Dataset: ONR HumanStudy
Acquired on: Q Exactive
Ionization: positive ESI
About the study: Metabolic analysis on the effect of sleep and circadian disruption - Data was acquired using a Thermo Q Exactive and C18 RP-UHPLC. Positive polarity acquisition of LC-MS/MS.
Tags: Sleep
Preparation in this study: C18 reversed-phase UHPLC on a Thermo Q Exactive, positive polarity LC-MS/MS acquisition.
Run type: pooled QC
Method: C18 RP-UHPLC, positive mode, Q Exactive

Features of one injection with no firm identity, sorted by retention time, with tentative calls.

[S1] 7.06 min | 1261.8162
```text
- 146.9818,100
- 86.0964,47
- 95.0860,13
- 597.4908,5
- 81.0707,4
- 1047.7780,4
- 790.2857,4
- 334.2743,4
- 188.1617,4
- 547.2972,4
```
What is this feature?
Unassigned.

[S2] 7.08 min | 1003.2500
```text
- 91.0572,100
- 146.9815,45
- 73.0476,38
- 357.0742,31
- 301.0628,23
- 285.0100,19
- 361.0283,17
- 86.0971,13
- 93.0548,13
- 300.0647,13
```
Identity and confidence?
No annotation.

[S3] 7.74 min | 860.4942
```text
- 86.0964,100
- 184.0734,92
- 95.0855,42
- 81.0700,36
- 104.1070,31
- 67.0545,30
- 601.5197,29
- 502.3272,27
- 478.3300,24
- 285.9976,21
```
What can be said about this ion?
Not annotated.

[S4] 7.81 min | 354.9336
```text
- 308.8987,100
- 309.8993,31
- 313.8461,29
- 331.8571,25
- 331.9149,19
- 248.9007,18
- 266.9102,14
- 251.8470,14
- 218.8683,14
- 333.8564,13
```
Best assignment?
Likely inorganic or metal-containing ion.

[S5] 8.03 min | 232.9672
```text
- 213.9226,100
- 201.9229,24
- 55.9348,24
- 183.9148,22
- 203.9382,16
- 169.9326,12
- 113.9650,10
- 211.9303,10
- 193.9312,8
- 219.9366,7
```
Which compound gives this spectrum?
Likely inorganic or metal-containing ion.
